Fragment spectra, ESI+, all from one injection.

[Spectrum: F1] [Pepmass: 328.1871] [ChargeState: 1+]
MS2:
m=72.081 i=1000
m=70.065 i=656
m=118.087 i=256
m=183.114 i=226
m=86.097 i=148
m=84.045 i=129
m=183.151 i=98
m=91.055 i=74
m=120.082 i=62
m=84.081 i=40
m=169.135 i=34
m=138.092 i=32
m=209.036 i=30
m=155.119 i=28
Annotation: Ion C15H26N3O5+, likely [M+H]+ of C15H25N3O5; structure open. It comes off at 3.5 min.
Structure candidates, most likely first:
CC(C)C(NC(=O)C(NC(=O)C1CCC(=O)N1)C(C)C)C(=O)O as [M+H]+ (in silico), p=16%
Glu-Val-Val, CC(C)C(NC(=O)C(NC(=O)C(N)CCC(=O)O)C(C)C)C(=O)O as [M+H-H2O]+, p=10%
none of these, p=74%
Peak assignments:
120.082 = C8H10N+
118.087 = C5H12NO2+
91.055 = C7H7+
86.097 = C5H12N+
84.081 = C5H10N+
84.045 = C4H6NO+
72.081 = C4H10N+
70.065 = C4H8N+

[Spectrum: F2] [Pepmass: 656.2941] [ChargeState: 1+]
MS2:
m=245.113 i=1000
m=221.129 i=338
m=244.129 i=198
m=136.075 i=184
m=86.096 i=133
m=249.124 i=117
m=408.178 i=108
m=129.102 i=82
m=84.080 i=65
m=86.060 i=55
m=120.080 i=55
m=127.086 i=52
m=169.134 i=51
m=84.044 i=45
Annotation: Fragments with one fitting formula: 169.134 C9H17N2O+, 127.086 C6H11N2O+, 120.080 C8H10N+, 86.096 C5H12N+, 86.060 C4H8NO+, 84.080 C5H10N+. It comes off at 3.6 min.

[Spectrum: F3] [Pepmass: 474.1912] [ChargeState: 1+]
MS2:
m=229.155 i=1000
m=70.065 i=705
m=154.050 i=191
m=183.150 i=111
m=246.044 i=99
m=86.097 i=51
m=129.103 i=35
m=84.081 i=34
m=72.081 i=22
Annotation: Tentative composition C20H32N3O8S+. It comes off at 3.6 min.
Peak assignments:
246.044 = C9H12NO5S+
229.155 = C11H21N2O3+
183.150 = C10H19N2O+
154.050 = C7H8NO3+
86.097 = C5H12N+
70.065 = C4H8N+

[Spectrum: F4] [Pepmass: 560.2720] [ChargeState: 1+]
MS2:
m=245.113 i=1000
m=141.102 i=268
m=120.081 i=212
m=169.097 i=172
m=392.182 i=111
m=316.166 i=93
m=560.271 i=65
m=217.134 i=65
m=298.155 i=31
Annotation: Likely CC(N)C(=O)N1CCCC1C(=O)NC(Cc1ccccc1)C(=O)N1CCCC1C(=O)NC(CCC(=O)O)C(=O)O or a close isomer (C27H37N5O8, [M+H]+). It comes off at 3.5 min.
Structure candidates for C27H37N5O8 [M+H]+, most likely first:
CC(N)C(=O)N1CCCC1C(=O)NC(Cc1ccccc1)C(=O)N1CCCC1C(=O)NC(CCC(=O)O)C(=O)O, p=77%
none of these, p=23%
Peak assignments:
560.271 = C27H38N5O8+ (precursor)
392.182 = C19H26N3O6+
316.166 = C17H22N3O3+
245.113 = C10H17N2O5+
217.134 = C13H17N2O+
169.097 = C8H13N2O2+
141.102 = C7H13N2O+
120.081 = C8H10N+

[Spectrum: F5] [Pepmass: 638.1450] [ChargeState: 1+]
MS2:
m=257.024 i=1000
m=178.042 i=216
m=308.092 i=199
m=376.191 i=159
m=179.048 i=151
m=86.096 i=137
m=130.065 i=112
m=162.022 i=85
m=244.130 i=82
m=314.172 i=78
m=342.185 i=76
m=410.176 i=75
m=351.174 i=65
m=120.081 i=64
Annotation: Fragments with one fitting formula: 130.065 C9H8N+, 120.081 C8H10N+, 86.096 C5H12N+. It comes off at 3.5 min.

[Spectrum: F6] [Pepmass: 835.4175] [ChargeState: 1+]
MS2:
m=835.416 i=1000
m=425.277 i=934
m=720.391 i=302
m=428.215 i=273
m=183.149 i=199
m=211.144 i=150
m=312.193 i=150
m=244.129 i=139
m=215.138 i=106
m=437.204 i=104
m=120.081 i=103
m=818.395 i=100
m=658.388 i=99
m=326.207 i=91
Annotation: Ion C36H60N8NaO13+, likely [M+Na]+ of C36H60N8O13; structure open. This ion alone may not settle the call. It comes off at 3.6 min.
Peak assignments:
835.416 = C36H60N8NaO13+ (precursor)
211.144 = C11H19N2O2+
183.149 = C10H19N2O+
120.081 = C8H10N+

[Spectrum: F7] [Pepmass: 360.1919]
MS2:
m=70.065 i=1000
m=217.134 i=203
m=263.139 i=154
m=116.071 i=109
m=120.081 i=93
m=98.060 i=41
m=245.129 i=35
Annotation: Likely Pro-Pro-Phe, O=C(O)C(Cc1ccccc1)NC(=O)C1CCCN1C(=O)C1CCCN1 or a close isomer (C19H25N3O4, [M+H]+). It comes off at 3.5 min.
Structure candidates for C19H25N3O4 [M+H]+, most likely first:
Pro-Pro-Phe, O=C(O)C(Cc1ccccc1)NC(=O)C1CCCN1C(=O)C1CCCN1, p=73%
none of these, p=27%
Peak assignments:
263.139 = C14H19N2O3+
217.134 = C13H17N2O+
120.081 = C8H10N+
116.071 = C5H10NO2+
98.060 = C5H8NO+
70.065 = C4H8N+

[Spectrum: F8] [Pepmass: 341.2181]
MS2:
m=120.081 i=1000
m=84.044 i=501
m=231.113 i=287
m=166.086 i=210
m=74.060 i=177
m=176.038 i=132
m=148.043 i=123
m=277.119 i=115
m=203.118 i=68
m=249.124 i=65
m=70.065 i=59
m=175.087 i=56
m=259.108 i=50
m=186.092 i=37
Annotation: Fragments with one fitting formula: 120.081 C8H10N+, 84.044 C4H6NO+, 74.060 C3H8NO+, 70.065 C4H8N+. Possible markers: 120.081 (phenylalanine immonium), 84.044 (glutamate or glutamine fragment). It comes off at 3.5 min.

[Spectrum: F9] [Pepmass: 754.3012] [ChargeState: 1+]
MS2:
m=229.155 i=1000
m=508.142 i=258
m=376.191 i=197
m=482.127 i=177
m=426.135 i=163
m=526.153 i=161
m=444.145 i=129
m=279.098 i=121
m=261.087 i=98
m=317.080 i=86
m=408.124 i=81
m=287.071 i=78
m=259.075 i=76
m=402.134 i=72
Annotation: Not annotated. It comes off at 3.6 min.

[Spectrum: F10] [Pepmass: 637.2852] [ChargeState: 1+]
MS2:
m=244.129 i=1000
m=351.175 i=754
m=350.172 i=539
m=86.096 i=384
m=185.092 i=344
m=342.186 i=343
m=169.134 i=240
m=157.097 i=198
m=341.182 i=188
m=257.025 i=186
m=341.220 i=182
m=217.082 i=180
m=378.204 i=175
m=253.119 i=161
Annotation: Ion C28H41N6O11+, likely [M+H]+ of C28H40N6O11; structure open. This scan alone may not settle the call. It comes off at 3.6 min.
Peak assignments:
350.172 = C17H24N3O5+
257.025 = C5H9N2O10+
244.129 = C10H18N3O4+
217.082 = C8H13N2O5+
185.092 = C8H13N2O3+
169.134 = C9H17N2O+
157.097 = C7H13N2O2+
86.096 = C5H12N+

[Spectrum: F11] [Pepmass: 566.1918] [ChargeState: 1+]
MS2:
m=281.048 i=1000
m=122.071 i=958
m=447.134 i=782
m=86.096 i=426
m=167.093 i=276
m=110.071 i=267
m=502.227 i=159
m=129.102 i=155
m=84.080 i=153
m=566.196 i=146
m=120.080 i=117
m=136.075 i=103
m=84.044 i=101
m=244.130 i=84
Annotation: Fragments with one fitting formula: 122.071 C6H8N3+, 120.080 C8H10N+, 110.071 C5H8N3+, 86.096 C5H12N+, 84.080 C5H10N+, 84.044 C4H6NO+. Possible markers: 110.071 (histidine immonium), 86.096 (leucine or isoleucine immonium), 84.080 (lysine or pipecolate immonium). It comes off at 3.5 min.

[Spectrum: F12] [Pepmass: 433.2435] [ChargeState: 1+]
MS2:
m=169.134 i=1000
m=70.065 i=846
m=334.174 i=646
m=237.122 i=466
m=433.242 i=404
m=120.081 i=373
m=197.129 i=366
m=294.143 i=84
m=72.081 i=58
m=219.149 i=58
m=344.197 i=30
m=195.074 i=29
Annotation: Ion C20H34N4NaO5+, likely [M+Na]+ of C20H34N4O5; structure open. This scan alone may not settle the call. It comes off at 3.6 min.
Peak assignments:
433.242 = C20H34N4NaO5+ (precursor)
334.174 = C15H25N3NaO4+
294.143 = C12H21N3NaO4+
219.149 = C13H19N2O+
197.129 = C10H17N2O2+
169.134 = C9H17N2O+
120.081 = C8H10N+
72.081 = C4H10N+
70.065 = C4H8N+

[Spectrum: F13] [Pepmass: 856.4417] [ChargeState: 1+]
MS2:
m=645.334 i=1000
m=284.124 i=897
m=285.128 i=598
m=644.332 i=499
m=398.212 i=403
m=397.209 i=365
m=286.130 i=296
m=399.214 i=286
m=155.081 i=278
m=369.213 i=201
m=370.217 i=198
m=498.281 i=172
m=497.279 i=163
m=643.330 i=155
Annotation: Ion C37H62N9O14+, likely [M+H]+ of C37H61N9O14; structure open. This scan alone may not settle the call. It comes off at 3.6 min.
Peak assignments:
155.081 = C7H11N2O2+

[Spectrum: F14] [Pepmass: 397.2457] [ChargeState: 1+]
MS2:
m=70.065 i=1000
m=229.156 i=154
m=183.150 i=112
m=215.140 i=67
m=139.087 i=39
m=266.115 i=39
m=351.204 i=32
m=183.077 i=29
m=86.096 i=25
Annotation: Ion C19H33N4O5+, likely [M+H]+ of C19H32N4O5; structure open. It comes off at 3.5 min.
Peak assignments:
229.156 = C11H21N2O3+
215.140 = C10H19N2O3+
183.150 = C10H19N2O+
70.065 = C4H8N+

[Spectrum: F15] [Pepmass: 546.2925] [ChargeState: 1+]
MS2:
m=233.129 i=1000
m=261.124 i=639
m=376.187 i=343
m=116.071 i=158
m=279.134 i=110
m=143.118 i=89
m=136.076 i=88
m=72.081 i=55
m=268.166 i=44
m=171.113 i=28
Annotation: [M+H]+ of C27H39N5O7; a weak lead is CC(N)C(=O)NC(C(=O)N1CCCC1C(=O)NC(Cc1ccc(O)cc1)C(=O)N1CCCC1C(=O)O)C(C)C or something close to it. Likely class: Polypeptides. It comes off at 3.5 min.
Structure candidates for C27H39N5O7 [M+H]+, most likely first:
CC(N)C(=O)NC(C(=O)N1CCCC1C(=O)NC(Cc1ccc(O)cc1)C(=O)N1CCCC1C(=O)O)C(C)C, p=62%
none of these, p=38%
Peak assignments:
376.187 = C19H26N3O5+
279.134 = C14H19N2O4+
268.166 = C13H22N3O3+
261.124 = C14H17N2O3+
233.129 = C13H17N2O2+
143.118 = C7H15N2O+
136.076 = C8H10NO+
116.071 = C5H10NO2+
72.081 = C4H10N+

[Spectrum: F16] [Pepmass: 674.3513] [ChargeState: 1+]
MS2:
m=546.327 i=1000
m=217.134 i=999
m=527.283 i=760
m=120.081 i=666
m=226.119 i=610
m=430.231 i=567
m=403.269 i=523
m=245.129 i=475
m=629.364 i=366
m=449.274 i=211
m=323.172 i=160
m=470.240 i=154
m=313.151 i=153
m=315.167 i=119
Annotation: Ion formula C32H48N7O9+; adduct and structure open. It comes off at 3.7 min.
Peak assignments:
527.283 = C23H39N6O8+
430.231 = C18H32N5O7+
323.172 = C15H23N4O4+
315.167 = C13H23N4O5+
313.151 = C13H21N4O5+
245.129 = C14H17N2O2+
226.119 = C10H16N3O3+
217.134 = C13H17N2O+
120.081 = C8H10N+

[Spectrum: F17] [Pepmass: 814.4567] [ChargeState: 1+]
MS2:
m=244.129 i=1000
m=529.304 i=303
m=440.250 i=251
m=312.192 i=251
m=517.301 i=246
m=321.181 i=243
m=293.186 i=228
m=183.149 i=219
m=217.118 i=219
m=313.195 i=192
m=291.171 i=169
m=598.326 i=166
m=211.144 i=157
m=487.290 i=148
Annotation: Unassigned. It comes off at 3.5 min.

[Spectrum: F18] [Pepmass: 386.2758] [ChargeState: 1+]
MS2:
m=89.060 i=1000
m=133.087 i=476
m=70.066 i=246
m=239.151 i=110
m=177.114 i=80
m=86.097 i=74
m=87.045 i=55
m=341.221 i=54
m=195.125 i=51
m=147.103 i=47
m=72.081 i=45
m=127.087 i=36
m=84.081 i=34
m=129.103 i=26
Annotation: Tentative composition C17H40NO8+. It comes off at 3.5 min.
Peak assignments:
89.060 = C4H9O2+
87.045 = C4H7O2+

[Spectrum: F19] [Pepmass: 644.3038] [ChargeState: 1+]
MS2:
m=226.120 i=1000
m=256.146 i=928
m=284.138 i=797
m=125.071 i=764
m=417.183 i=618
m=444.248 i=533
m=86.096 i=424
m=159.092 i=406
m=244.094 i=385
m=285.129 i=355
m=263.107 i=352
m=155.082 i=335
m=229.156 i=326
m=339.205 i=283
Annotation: Ion C30H42N7O9+, likely [M+H]+ of C30H41N7O9; structure open. This scan alone may not settle the call. It comes off at 3.6 min.
Structure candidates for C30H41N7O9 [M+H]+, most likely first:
CC(C)C(NC(=O)C(CCC(N)=O)NC(=O)C(CC(=O)O)NC(=O)C(Cc1c[nH]c2ccccc12)NC(=O)C1CCCN1)C(=O)O (in silico), p=16%
none of these, p=84%
Peak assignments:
417.183 = C28H23N3O+•
285.129 = C9H21N2O8+
263.107 = C18H15O2+
244.094 = C10H10N7O+
226.120 = C12H18O4+•
159.092 = C10H11N2+
155.082 = C7H11N2O2+
125.071 = C6H9N2O+
86.096 = C5H12N+

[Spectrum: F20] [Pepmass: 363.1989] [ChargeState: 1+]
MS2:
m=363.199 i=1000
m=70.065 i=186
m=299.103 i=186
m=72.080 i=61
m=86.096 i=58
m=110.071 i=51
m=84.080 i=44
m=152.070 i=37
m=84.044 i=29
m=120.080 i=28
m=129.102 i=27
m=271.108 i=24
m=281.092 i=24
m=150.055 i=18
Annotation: Fragments with one fitting formula: 120.080 C8H10N+, 110.071 C5H8N3+, 86.096 C5H12N+, 84.080 C5H10N+, 84.044 C4H6NO+, 72.080 C4H10N+, 70.065 C4H8N+. Possible markers: 110.071 (histidine immonium), 86.096 (leucine or isoleucine immonium), 84.080 (lysine or pipecolate immonium). It comes off at 3.5 min.

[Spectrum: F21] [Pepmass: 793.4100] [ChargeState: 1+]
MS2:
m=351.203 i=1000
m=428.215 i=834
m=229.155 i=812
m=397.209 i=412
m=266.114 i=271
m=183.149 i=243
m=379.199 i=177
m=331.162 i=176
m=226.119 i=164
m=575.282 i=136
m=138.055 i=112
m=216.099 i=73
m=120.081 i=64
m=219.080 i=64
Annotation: Tentative composition C36H57N8O12+. This scan alone may not settle the call. It comes off at 3.6 min.
Structure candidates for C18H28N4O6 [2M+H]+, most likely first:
CCC(C)C(NC(=O)C1CCCN1C(=O)CNC(=O)C1CCC(=O)N1)C(=O)O (in silico), p=16%
CC(C)CC(NC(=O)C1CCCN1C(=O)CNC(=O)C1CCC(=O)N1)C(=O)O (in silico), p=3%
none of these, p=81%
Peak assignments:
266.114 = C12H16N3O4+
229.155 = C11H21N2O3+
226.119 = C10H16N3O3+
219.080 = C16H11O+
183.149 = C10H19N2O+
138.055 = C7H8NO2+
120.081 = C8H10N+

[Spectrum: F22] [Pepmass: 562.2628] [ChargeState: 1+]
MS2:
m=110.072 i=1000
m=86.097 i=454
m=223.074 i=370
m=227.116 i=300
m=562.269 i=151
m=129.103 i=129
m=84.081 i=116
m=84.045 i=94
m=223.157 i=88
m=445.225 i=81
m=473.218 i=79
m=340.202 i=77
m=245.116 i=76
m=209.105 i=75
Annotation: Fragments with one fitting formula: 86.097 C5H12N+, 84.081 C5H10N+, 84.045 C4H6NO+. Possible markers: 86.097 (leucine or isoleucine immonium). It comes off at 3.5 min.

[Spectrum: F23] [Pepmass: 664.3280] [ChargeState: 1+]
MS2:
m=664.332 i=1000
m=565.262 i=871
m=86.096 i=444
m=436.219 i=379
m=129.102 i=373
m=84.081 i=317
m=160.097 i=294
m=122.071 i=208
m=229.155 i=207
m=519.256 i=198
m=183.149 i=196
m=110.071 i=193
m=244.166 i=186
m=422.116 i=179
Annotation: Fragments with one fitting formula: 160.097 C7H14NO3+, 129.102 C6H13N2O+, 122.071 C6H8N3+, 110.071 C5H8N3+, 86.096 C5H12N+, 84.081 C5H10N+. Possible markers: 110.071 (histidine immonium), 86.096 (leucine or isoleucine immonium), 84.081 (lysine or pipecolate immonium). It comes off at 3.5 min.

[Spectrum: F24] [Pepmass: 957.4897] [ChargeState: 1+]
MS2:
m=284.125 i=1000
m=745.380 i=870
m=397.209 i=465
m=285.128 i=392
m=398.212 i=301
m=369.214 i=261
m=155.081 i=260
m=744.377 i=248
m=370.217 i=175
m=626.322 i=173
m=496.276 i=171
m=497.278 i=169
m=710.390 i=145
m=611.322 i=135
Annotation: Fragments with one fitting formula: 155.081 C7H11N2O2+. It comes off at 3.6 min.

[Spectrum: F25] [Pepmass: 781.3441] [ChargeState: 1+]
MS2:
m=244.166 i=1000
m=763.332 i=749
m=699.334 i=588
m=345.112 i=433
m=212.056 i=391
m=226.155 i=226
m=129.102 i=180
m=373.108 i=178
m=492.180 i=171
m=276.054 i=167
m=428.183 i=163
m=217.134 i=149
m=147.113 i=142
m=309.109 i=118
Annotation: Losses from the precursor: H2O to 763.332. Fragments with one fitting formula: 147.113 C6H15N2O2+, 129.102 C6H13N2O+. It comes off at 3.7 min.

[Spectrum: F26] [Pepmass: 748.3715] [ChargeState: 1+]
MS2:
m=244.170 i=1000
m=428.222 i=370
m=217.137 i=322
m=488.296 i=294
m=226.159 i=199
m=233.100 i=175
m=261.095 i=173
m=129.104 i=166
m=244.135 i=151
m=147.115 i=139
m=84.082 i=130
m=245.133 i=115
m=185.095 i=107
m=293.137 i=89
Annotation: Likely CSCCC(NC(=O)C(N)CCC(=O)O)C(=O)N1CCCC1C(=O)NC(Cc1ccccc1)C(=O)N1CCCC1C(=O)NC(CCCCN)C(=O)O or a close isomer (C35H53N7O9S, [M+H]+). This scan alone may not settle the call. It comes off at 3.5 min.
Structure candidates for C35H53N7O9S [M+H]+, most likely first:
CSCCC(NC(=O)C(N)CCC(=O)O)C(=O)N1CCCC1C(=O)NC(Cc1ccccc1)C(=O)N1CCCC1C(=O)NC(CCCCN)C(=O)O, p=72%
none of these, p=28%
Peak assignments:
245.133 = C19H17+
244.170 = C16H22NO+
226.159 = C16H20N+
217.137 = C10H21N2OS+

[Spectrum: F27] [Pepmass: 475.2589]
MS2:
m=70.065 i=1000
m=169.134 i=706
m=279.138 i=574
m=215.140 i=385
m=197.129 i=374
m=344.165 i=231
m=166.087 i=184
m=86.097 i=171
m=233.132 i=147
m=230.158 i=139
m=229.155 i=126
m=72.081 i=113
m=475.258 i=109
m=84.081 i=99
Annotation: Fragments with one fitting formula: 169.134 C9H17N2O+, 166.087 C9H12NO2+, 86.097 C5H12N+, 84.081 C5H10N+, 72.081 C4H10N+, 70.065 C4H8N+. Possible markers: 86.097 (leucine or isoleucine immonium), 70.065 (proline immonium). It comes off at 3.7 min.

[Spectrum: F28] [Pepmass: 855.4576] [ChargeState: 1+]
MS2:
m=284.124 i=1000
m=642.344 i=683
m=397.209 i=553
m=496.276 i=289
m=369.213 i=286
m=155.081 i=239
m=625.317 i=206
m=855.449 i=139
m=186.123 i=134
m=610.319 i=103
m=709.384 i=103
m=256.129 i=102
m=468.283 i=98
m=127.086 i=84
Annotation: Ion C37H63N10O13+, likely [M+H]+ of C37H62N10O13; structure open. It comes off at 3.5 min.
Peak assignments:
855.449 = C37H63N10O13+ (precursor)
709.384 = C27H53N10O12+
256.129 = C11H18N3O4+
186.123 = C8H16N3O2+
155.081 = C7H11N2O2+
127.086 = C6H11N2O+

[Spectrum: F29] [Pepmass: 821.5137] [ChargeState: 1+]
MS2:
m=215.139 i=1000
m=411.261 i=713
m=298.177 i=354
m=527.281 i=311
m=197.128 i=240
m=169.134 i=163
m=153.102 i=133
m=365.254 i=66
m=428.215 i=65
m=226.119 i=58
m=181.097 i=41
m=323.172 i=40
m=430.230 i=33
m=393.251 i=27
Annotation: Tentative composition C40H69N8O10+. This ion alone may not settle the call. It comes off at 3.6 min.
Peak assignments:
527.281 = C23H39N6O8+
428.215 = C18H30N5O7+
226.119 = C10H16N3O3+
215.139 = C10H19N2O3+
197.128 = C10H17N2O2+
181.097 = C9H13N2O2+
169.134 = C9H17N2O+
153.102 = C8H13N2O+

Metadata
Organism: Escherichia coli
MS platform: Orbitrap ID-X
Preparation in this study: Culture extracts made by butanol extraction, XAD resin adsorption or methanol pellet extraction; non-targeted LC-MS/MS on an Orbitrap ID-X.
Method: Orbitrap ID-X LC-MS/MS
Extract: XAD resin
Study: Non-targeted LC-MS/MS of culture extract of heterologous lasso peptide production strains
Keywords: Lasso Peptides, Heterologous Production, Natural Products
